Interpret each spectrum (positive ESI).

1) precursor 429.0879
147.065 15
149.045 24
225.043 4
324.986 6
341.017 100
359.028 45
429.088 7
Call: Likely siloxane background ion. Estimated probability 0.95. Eluted at 12.0 min.

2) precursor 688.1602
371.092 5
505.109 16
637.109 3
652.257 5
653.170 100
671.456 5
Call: Likely siloxane background ion. This scan alone may not settle the call. Estimated probability 0.93. Eluted at 13.0 min.

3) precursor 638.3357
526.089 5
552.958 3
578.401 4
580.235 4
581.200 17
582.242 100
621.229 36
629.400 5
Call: Ion formula C33H54NO7P2+; adduct and structure open. Another ion of the same compound would help confirm this. Some main peaks are unassigned, so the spectrum may be mixed. Eluted at 12.4 min.

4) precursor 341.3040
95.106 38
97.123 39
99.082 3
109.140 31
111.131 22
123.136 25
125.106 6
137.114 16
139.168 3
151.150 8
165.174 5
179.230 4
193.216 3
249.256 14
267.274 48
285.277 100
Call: Tentative composition C21H41O3+. Eluted at 11.7 min.

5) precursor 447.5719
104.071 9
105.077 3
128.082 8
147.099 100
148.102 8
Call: Low-mass fragments fit 128.082 C5H10N3O+, 104.071 C4H10NO2+. Eluted at 11.7 min.

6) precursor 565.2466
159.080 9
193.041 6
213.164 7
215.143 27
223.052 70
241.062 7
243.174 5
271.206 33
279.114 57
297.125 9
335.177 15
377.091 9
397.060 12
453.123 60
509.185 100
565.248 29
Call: Tentative composition C29H43O7P2+. Estimated probability 0.58. Eluted at 12.1 min.
Annotated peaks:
- 159.080 C11H11O+
- 213.164 C16H21+
- 215.143 C15H19O+
- 223.052 C11H12O3P+
- 241.062 C11H14O4P+
- 243.174 C17H23O+
- 271.206 C19H27O+
- 279.114 C15H20O3P+
- 297.125 C15H22O4P+
- 335.177 C19H28O3P+
- 377.091 C15H23O7P2+
- 397.060 C17H19O7P2+
- 453.123 C21H27O7P2+
- 509.185 C25H35O7P2+ (C4H8 lost)
- 565.248 precursor

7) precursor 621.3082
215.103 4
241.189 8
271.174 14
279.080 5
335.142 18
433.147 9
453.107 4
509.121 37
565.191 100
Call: Ion formula C33H51O7P2+; adduct and structure open. This scan alone may not settle the call. Some main peaks are unassigned, so the spectrum may be mixed. Eluted at 12.3 min.

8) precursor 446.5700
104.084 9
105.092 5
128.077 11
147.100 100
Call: Likely siloxane background ion. This scan alone may not settle the call. Estimated probability 0.92. Eluted at 11.8 min.

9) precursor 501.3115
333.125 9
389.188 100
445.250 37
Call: Ion C30H46O4P+, likely [M+H]+ of C30H45O4P; structure open. Estimated probability 0.78. Eluted at 11.6 min.
Possible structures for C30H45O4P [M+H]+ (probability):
- CC1c2cc(C(C)(C)C)cc(C(C)(C)C)c2OP(=O)(O)Oc2c1cc(C(C)(C)C)cc2C(C)(C)C, p=22%
- Cc1c(C(C)(C)C)cc(C(C)(C)C)c2c1-c1c(C)c(C(C)(C)C)cc(C(C)(C)C)c1OP(=O)(O)O2, p=6%
- CC(C)(C)c1cc2c(c(C(C)(C)C)c1)OP(=O)(O)Oc1c(cc(C(C)(C)C)cc1C(C)(C)C)CC2, p=4%
- other, p=68%
Annotated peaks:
- 333.125 C18H22O4P+
- 389.188 C22H30O4P+
- 445.250 C26H38O4P+ (C4H8 lost)

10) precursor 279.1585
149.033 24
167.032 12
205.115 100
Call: Ion formula C16H23O4+; adduct and structure open. This scan alone may not settle the call. Some main peaks are unassigned, so the spectrum may be mixed. Eluted at 11.4 min.

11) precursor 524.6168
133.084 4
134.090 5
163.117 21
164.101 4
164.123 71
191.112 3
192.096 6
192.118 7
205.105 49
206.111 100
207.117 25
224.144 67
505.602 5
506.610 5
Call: Likely inorganic or metal-containing ion. This scan alone may not settle the call. Estimated probability 0.78. Eluted at 11.8 min.

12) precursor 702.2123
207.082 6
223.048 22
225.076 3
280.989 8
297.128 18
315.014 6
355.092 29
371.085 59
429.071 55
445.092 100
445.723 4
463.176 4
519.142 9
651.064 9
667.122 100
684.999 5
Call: Likely siloxane background ion. This scan alone may not settle the call. Estimated probability 0.93. Eluted at 11.9 min.

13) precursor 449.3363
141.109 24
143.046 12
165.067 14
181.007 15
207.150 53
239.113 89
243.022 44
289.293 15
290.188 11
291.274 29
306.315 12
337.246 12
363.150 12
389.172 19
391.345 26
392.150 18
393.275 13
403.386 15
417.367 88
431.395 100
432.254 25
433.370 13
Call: Tentative composition C26H45N2O4+. This scan alone may not settle the call. Some main peaks are unassigned, so the spectrum may be mixed. Eluted at 11.4 min.

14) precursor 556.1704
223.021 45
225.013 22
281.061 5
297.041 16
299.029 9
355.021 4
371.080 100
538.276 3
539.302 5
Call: Likely siloxane background ion. This scan alone may not settle the call. Estimated probability 0.93. Eluted at 11.3 min.

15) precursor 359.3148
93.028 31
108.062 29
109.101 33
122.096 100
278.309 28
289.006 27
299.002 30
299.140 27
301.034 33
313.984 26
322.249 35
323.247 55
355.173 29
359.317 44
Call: Ion formula C21H43O4+; adduct and structure open. This scan alone may not settle the call. Eluted at 11.8 min.

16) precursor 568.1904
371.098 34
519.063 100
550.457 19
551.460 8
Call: Likely siloxane background ion. This scan alone may not settle the call. Estimated probability 0.93. Eluted at 11.3 min.

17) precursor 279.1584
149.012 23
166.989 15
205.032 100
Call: Ion formula C16H23O4+; adduct and structure open. This scan alone may not settle the call. Some main peaks are unassigned, so the spectrum may be mixed. Eluted at 11.6 min.

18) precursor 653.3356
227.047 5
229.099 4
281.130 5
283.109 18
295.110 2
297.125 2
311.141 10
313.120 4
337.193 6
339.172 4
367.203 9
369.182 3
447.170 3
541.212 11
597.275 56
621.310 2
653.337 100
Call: Precursor loses C4H8 to 597.275. Candidate ion formulas, none certain: C34H55O8P2+, score 0.74. If right, neutral C34H54O8P2, [M+H]+. Assuming C34H55O8P2+: fragment formulas: 597.275 C30H47O8P2+, 541.212 C26H39O8P2+, 447.170 C20H33O7P2+, 369.182 C19H30O5P+, 367.203 C20H32O4P+, 339.172 C18H28O4P+, 337.193 C19H30O3P+, 313.120 C15H22O5P+, 311.141 C16H24O4P+, 283.109 C14H20O4P+, 281.130 C15H22O3P+, 229.099 C11H18O3P+, 227.047 C10H12O4P+. Eluted at 11.9 min.

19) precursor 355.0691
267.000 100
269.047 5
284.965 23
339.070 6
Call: Likely siloxane background ion. Estimated probability 0.95. Eluted at 12.0 min.

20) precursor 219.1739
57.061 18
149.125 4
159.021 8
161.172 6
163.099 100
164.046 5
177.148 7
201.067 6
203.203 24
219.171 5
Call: Tentative composition C15H23O+. This scan alone may not settle the call. Some main peaks are unassigned, so the spectrum may be mixed. Eluted at 12.6 min.

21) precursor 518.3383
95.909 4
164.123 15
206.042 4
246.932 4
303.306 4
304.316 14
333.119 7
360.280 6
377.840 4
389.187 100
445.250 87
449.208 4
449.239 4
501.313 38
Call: Tentative composition C30H49NO4P+. Another ion of the same compound would help confirm this. Estimated probability 0.74. Eluted at 11.4 min.
Annotated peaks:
- 389.187 C22H30O4P+
- 445.250 C26H38O4P+ (C4H11N lost)
- 501.313 C30H46O4P+ (NH3 lost)

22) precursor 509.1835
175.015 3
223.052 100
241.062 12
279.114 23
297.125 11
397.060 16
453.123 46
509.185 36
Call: Likely metal adduct ion. Estimated probability 0.66. Eluted at 12.2 min.

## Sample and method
Mass spectrometer: LTQ Velos ETD
Sample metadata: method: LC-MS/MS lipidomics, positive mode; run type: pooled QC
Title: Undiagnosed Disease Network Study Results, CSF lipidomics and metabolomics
